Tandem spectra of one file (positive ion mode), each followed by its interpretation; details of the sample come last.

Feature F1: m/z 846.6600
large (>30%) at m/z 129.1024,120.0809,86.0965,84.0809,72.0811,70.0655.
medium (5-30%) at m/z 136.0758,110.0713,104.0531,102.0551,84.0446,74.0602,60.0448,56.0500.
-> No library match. Formula: undetermined. Small ions: 136.0758 C8H10NO+, 129.1024 C6H13N2O+, 120.0809 C8H10N+, 110.0713 C5H8N3+, 102.0551 C4H8NO2+, 86.0965 C5H12N+, 84.0809 C5H10N+, 84.0446 C4H6NO+, 74.0602 C3H8NO+, 72.0811 C4H10N+, 70.0655 C4H8N+, 60.0448 C2H6NO+, 56.0500 C3H6N+. Commonly read as 136.0758 (tyrosine immonium), 120.0809 (phenylalanine immonium), 110.0713 (histidine immonium), though other structures fit. RT = 260 s

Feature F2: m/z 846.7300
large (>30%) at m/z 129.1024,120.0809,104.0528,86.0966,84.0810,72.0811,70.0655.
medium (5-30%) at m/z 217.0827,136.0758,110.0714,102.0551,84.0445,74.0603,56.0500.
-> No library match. Formula: undetermined. Small ions: 136.0758 C8H10NO+, 129.1024 C6H13N2O+, 120.0809 C8H10N+, 110.0714 C5H8N3+, 102.0551 C4H8NO2+, 86.0966 C5H12N+, 84.0810 C5H10N+, 84.0445 C4H6NO+, 74.0603 C3H8NO+, 72.0811 C4H10N+, 70.0655 C4H8N+, 56.0500 C3H6N+. Commonly read as 136.0758 (tyrosine immonium), 120.0809 (phenylalanine immonium), 110.0714 (histidine immonium), though other structures fit. RT = 261 s

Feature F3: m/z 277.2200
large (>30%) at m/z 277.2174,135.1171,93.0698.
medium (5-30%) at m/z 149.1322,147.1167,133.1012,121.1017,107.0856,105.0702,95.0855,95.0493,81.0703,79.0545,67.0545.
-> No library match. Formula candidates: C15H33O2S+ (score 0.15, explains 78%). Small ions: 67.0545 C5H7+. RT = 263 s

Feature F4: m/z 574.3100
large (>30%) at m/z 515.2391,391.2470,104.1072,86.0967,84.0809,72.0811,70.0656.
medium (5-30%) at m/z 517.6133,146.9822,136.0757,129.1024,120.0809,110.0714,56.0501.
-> Tentatively the lipid LPC 18:2;O2 (C26H50NO9P, [M+Na]+). RT = 269 s.
Peak formulas, by exact mass: 515.2391 C23H41NaO9P+ loss of C3H9N; 146.9822 C2H5NaO4P+; 136.0757 C8H10NO+; 120.0809 C8H10N+; 104.1072 C5H14NO+; 86.0967 C5H12N+; 84.0809 C5H10N+; 72.0811 C4H10N+; 70.0656 C4H8N+; 56.0501 C3H6N+

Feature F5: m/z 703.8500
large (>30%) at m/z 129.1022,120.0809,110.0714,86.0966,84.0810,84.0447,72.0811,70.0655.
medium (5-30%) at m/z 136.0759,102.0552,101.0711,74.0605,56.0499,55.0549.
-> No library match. Formula: undetermined. Small ions: 136.0759 C8H10NO+, 129.1022 C6H13N2O+, 120.0809 C8H10N+, 110.0714 C5H8N3+, 102.0552 C4H8NO2+, 101.0711 C4H9N2O+, 86.0966 C5H12N+, 84.0810 C5H10N+, 84.0447 C4H6NO+, 74.0605 C3H8NO+, 72.0811 C4H10N+, 70.0655 C4H8N+, 56.0499 C3H6N+, 55.0549 C4H7+. Commonly read as 136.0759 (tyrosine immonium), 120.0809 (phenylalanine immonium), 110.0714 (histidine immonium), though other structures fit. RT = 279 s

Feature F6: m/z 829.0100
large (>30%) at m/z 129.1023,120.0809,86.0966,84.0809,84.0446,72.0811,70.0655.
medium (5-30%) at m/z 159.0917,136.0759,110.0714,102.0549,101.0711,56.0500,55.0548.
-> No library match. Formula: undetermined. Small ions: 159.0917 C10H11N2+, 136.0759 C8H10NO+, 129.1023 C6H13N2O+, 120.0809 C8H10N+, 110.0714 C5H8N3+, 102.0549 C4H8NO2+, 101.0711 C4H9N2O+, 86.0966 C5H12N+, 84.0809 C5H10N+, 84.0446 C4H6NO+, 72.0811 C4H10N+, 70.0655 C4H8N+, 56.0500 C3H6N+, 55.0548 C4H7+. Commonly read as 136.0759 (tyrosine immonium), 120.0809 (phenylalanine immonium), 110.0714 (histidine immonium), though other structures fit. RT = 290 s

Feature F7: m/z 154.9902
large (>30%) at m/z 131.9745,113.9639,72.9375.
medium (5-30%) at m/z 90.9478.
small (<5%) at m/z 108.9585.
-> Likely inorganic or metal-containing ion. RT = 308 s

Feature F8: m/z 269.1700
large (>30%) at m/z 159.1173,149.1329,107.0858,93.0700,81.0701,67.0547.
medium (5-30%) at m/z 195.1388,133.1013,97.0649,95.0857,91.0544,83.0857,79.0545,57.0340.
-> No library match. Formula: undetermined. Small ions: 149.1329 C11H17+, 133.1013 C10H13+, 107.0858 C8H11+, 97.0649 C6H9O+, 95.0857 C7H11+, 93.0700 C7H9+, 91.0544 C7H7+, 83.0857 C6H11+, 81.0701 C6H9+, 79.0545 C6H7+, 67.0547 C5H7+, 57.0340 C3H5O+. Commonly read as 91.0544 (benzyl or tropylium), though other structures fit. RT = 315 s

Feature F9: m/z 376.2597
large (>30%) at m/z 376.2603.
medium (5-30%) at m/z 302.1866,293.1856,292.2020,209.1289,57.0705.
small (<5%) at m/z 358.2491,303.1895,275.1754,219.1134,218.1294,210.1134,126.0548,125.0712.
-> Likely CC(C)(C)C(=O)Nc1cc(NC(=O)C(C)(C)C)cc(NC(=O)C(C)(C)C)c1 (C21H33N3O3, [M+H]+). RT = 318 s.
Peak formulas, by exact mass: 376.2603 precursor; 358.2491 C21H32N3O2+ loss of H2O; 302.1866 C17H24N3O2+ loss of C4H10O; 293.1856 C16H25N2O3+ loss of C5H9N; 292.2020 C16H26N3O2+ loss of C5H8O; 275.1754 C16H23N2O2+ loss of C5H11NO; 219.1134 C12H15N2O2+ loss of C9H19NO; 218.1294 C12H16N3O+ loss of C9H18O2; 210.1134 C11H16NO3+ loss of C10H18N2; 209.1289 C11H17N2O2+ loss of C10H17NO; 126.0548 C6H8NO2+; 125.0712 C6H9N2O+; 57.0705 C4H9+
Candidates for C21H33N3O3 [M+H]+, with the chance of each: 75% CC(C)(C)C(=O)Nc1cc(NC(=O)C(C)(C)C)cc(NC(=O)C(C)(C)C)c1; 25% not listed

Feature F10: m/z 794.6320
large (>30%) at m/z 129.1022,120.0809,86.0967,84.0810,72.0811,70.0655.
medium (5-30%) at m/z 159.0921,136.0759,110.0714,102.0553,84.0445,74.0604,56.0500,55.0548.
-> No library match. Formula: undetermined. Small ions: 159.0921 C10H11N2+, 136.0759 C8H10NO+, 129.1022 C6H13N2O+, 120.0809 C8H10N+, 110.0714 C5H8N3+, 102.0553 C4H8NO2+, 86.0967 C5H12N+, 84.0810 C5H10N+, 84.0445 C4H6NO+, 74.0604 C3H8NO+, 72.0811 C4H10N+, 70.0655 C4H8N+, 56.0500 C3H6N+, 55.0548 C4H7+. Commonly read as 136.0759 (tyrosine immonium), 120.0809 (phenylalanine immonium), 110.0714 (histidine immonium), though other structures fit. RT = 320 s

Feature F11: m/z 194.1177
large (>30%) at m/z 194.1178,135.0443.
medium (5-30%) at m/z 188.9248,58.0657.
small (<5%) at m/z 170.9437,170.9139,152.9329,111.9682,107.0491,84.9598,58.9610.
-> [M]+ of C11H16NO2; best candidate, uncertain: (4-carboxyphenyl)methyl-trimethylazanium, C[N+](C)(C)Cc1ccc(C(=O)O)cc1. This scan alone may not settle the call. RT = 322 s.
Peak formulas, by exact mass: 194.1178 precursor; 135.0443 C8H7O2+ loss of C3H9N; 58.0657 C3H8N+ loss of C8H8O2
Candidates for C11H16NO2 [M]+, with the chance of each: 62% (4-carboxyphenyl)methyl-trimethylazanium, C[N+](C)(C)Cc1ccc(C(=O)O)cc1; 3% (3-carboxyphenyl)methyl-trimethylazanium, C[N+](C)(C)Cc1cccc(C(=O)O)c1; 35% not listed

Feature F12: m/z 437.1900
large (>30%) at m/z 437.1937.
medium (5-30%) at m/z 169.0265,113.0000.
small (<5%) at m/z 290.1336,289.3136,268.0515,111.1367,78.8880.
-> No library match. Formula candidates: C19H30N2NaO8+ (score 0.17, explains 59%). RT = 329 s

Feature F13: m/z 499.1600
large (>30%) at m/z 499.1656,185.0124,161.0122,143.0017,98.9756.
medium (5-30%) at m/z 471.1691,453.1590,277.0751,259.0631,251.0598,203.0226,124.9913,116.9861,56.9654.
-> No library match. Formula: undetermined. RT = 332 s

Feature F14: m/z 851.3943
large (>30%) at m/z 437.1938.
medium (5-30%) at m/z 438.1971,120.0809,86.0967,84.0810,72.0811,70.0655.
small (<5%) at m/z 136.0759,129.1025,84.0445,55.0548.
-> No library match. Formula: undetermined. Small ions: 120.0809 C8H10N+, 86.0967 C5H12N+, 84.0810 C5H10N+, 72.0811 C4H10N+, 70.0655 C4H8N+. Commonly read as 86.0967 (leucine or isoleucine immonium), though other structures fit. RT = 332 s

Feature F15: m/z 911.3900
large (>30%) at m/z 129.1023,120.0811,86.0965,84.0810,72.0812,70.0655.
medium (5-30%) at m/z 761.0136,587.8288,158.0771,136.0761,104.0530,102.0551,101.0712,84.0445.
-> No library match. Formula: undetermined. Small ions: 136.0761 C8H10NO+, 129.1023 C6H13N2O+, 120.0811 C8H10N+, 102.0551 C4H8NO2+, 101.0712 C4H9N2O+, 86.0965 C5H12N+, 84.0810 C5H10N+, 84.0445 C4H6NO+, 72.0812 C4H10N+, 70.0655 C4H8N+. Commonly read as 120.0811 (phenylalanine immonium), 86.0965 (leucine or isoleucine immonium), 84.0810 (lysine or pipecolate immonium), though other structures fit. RT = 333 s

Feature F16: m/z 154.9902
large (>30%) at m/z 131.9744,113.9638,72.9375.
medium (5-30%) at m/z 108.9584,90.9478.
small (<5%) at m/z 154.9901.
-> Likely inorganic or metal-containing ion. RT = 340 s

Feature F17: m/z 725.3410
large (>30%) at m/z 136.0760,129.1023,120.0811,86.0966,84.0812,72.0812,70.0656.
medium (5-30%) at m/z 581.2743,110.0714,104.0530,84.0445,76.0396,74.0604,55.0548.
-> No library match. Formula: undetermined. Small ions: 136.0760 C8H10NO+, 129.1023 C6H13N2O+, 120.0811 C8H10N+, 110.0714 C5H8N3+, 86.0966 C5H12N+, 84.0812 C5H10N+, 84.0445 C4H6NO+, 76.0396 C2H6NO2+, 74.0604 C3H8NO+, 72.0812 C4H10N+, 70.0656 C4H8N+, 55.0548 C4H7+. Commonly read as 136.0760 (tyrosine immonium), 120.0811 (phenylalanine immonium), 110.0714 (histidine immonium), though other structures fit. RT = 343 s

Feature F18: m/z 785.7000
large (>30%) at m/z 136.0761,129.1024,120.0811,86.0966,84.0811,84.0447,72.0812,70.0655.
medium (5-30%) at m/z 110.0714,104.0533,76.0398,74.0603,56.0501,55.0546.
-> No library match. Formula: undetermined. Small ions: 136.0761 C8H10NO+, 129.1024 C6H13N2O+, 120.0811 C8H10N+, 110.0714 C5H8N3+, 86.0966 C5H12N+, 84.0811 C5H10N+, 84.0447 C4H6NO+, 76.0398 C2H6NO2+, 74.0603 C3H8NO+, 72.0812 C4H10N+, 70.0655 C4H8N+, 56.0501 C3H6N+, 55.0546 C4H7+. Commonly read as 136.0761 (tyrosine immonium), 120.0811 (phenylalanine immonium), 110.0714 (histidine immonium), though other structures fit. RT = 344 s

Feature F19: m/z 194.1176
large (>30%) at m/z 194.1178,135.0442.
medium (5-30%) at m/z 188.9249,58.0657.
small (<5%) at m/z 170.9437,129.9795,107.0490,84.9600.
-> [M]+ of C11H16NO2; best candidate, uncertain: (4-carboxyphenyl)methyl-trimethylazanium, C[N+](C)(C)Cc1ccc(C(=O)O)cc1. RT = 353 s.
Peak formulas, by exact mass: 194.1178 precursor; 135.0442 C8H7O2+ loss of C3H9N; 58.0657 C3H8N+ loss of C8H8O2
Candidates for C11H16NO2 [M]+, with the chance of each: 57% (4-carboxyphenyl)methyl-trimethylazanium, C[N+](C)(C)Cc1ccc(C(=O)O)cc1; 6% (3-carboxyphenyl)methyl-trimethylazanium, C[N+](C)(C)Cc1cccc(C(=O)O)c1; 37% not listed

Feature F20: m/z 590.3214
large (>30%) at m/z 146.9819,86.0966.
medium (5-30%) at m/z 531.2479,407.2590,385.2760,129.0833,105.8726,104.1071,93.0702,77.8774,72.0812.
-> Tentatively the lipid LPC 22:6 (C30H50NO7P, [M+Na]+). RT = 358 s.
Peak formulas, by exact mass: 531.2479 C27H41NaO7P+ loss of C3H9N; 407.2590 C27H35O3+ loss of C3H15NNaO4P; 146.9819 C2H5NaO4P+; 104.1071 C5H14NO+; 93.0702 C7H9+; 86.0966 C5H12N+; 72.0812 C4H10N+

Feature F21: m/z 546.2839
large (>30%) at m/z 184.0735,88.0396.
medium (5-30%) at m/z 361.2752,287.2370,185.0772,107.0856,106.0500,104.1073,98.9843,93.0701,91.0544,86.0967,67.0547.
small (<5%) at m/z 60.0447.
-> Tentatively the lipid LPS 20:4 (C26H44NO9P, [M+H]+). RT = 360 s.
Peak formulas, by exact mass: 361.2752 C23H37O3+ loss of C3H8NO6P; 287.2370 C20H31O+; 184.0735 C5H15NO4P+; 107.0856 C8H11+; 106.0500 C3H8NO3+; 104.1073 C5H14NO+; 98.9843 H4O4P+; 93.0701 C7H9+; 91.0544 C7H7+; 88.0396 C3H6NO2+; 86.0967 C5H12N+; 67.0547 C5H7+; 60.0447 C2H6NO+

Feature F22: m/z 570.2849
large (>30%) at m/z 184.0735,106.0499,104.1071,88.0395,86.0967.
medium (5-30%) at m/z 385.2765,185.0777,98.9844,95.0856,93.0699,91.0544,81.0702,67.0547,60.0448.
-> Tentatively the lipid LPS 22:6 (C28H44NO9P, [M+H]+). RT = 361 s.
Peak formulas, by exact mass: 184.0735 C5H15NO4P+; 106.0499 C3H8NO3+; 104.1071 C5H14NO+; 98.9844 H4O4P+; 95.0856 C7H11+; 93.0699 C7H9+; 91.0544 C7H7+; 88.0395 C3H6NO2+; 86.0967 C5H12N+; 81.0702 C6H9+; 67.0547 C5H7+; 60.0448 C2H6NO+

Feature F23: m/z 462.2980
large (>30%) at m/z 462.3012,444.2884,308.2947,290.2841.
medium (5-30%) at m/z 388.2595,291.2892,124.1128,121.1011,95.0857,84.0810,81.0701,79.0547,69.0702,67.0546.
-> Likely the lipid LPE O-18:3 (C23H44NO6P, [M+H]+). RT = 368 s.
Peak formulas, by exact mass: 462.3012 precursor; 444.2884 C23H43NO5P+ loss of H2O; 308.2947 C20H38NO+ loss of C3H7O5P; 290.2841 C20H36N+ loss of C3H9O6P; 124.1128 C8H14N+; 121.1011 C9H13+; 95.0857 C7H11+; 84.0810 C5H10N+; 81.0701 C6H9+; 79.0547 C6H7+; 69.0702 C5H9+; 67.0546 C5H7+

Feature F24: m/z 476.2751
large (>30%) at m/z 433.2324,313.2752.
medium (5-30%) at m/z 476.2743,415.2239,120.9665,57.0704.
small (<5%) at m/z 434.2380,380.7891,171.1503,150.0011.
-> Tentatively the lipid LPE 16:0 (C21H44NO7P, [M+Na]+). RT = 371 s.
Peak formulas, by exact mass: 476.2743 precursor; 433.2324 C19H39NaO7P+ loss of C2H5N; 415.2239 C19H37NaO6P+ loss of C2H7NO; 313.2752 C19H37O3+ loss of C2H7NNaO4P; 57.0704 C4H9+

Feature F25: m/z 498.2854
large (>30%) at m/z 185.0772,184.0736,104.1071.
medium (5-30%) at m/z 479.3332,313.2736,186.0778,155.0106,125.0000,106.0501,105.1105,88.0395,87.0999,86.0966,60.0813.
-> Likely the lipid LPS 16:0 (C22H44NO9P, [M+H]+). RT = 372 s.
Peak formulas, by exact mass: 313.2736 C19H37O3+ loss of C3H8NO6P; 184.0736 C5H15NO4P+; 155.0106 C3H8O5P+; 125.0000 C2H6O4P+; 106.0501 C3H8NO3+; 104.1071 C5H14NO+; 88.0395 C3H6NO2+; 86.0966 C5H12N+; 60.0813 C3H10N+

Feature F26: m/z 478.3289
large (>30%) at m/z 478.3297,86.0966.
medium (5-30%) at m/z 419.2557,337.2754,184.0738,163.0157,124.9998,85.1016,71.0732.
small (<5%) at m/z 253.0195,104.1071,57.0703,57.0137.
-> Likely the lipid LPC 16:0 (C24H50NO7P, [M+H-H2O]+). RT = 372 s.
Peak formulas, by exact mass: 478.3297 precursor; 419.2557 C21H40O6P+ loss of C3H9N; 337.2754 C21H37O3+ loss of C3H12NO3P; 184.0738 C5H15NO4P+; 163.0157 C5H8O4P+; 124.9998 C2H6O4P+; 104.1071 C5H14NO+; 86.0966 C5H12N+; 85.1016 C6H13+; 57.0703 C4H9+

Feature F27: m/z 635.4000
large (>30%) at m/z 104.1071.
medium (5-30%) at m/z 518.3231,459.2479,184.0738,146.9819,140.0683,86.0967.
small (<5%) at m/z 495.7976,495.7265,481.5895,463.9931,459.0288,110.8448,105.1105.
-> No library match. Formula: undetermined. Small ions: 104.1071 C5H14NO+, 86.0967 C5H12N+. Commonly read as 104.1071 (choline), though other structures fit. RT = 374 s

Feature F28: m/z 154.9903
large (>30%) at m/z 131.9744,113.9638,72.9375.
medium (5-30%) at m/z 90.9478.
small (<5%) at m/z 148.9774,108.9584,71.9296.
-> Likely inorganic or metal-containing ion. RT = 377 s

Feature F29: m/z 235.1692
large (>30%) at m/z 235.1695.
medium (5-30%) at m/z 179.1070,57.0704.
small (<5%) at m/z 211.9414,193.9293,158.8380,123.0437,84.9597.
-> Likely 3,5-Ditert-butyl-4-hydroxybenzaldehyde, CC(C)(C)c1cc(C=O)cc(C(C)(C)C)c1O (C15H22O2, [M+H]+). RT = 378 s.
Peak formulas, by exact mass: 235.1695 precursor; 179.1070 C11H15O2+ loss of C4H8; 57.0704 C4H9+ loss of C11H14O2
Candidates for C15H22O2 [M+H]+, with the chance of each: 88% 3,5-Ditert-butyl-4-hydroxybenzaldehyde, CC(C)(C)c1cc(C=O)cc(C(C)(C)C)c1O; 6% 3,5-Di-tert-butylsalicylaldehyde, CC(C)(C)c1cc(C=O)c(O)c(C(C)(C)C)c1; 6% not listed

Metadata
Species: Mus musculus
MS platform: Q Exactive
Method: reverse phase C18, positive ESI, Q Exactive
Material: esophagus
Extract: methanol-water (1:1)
Title: ABX 3D Mouse Plates 1-16
Accession: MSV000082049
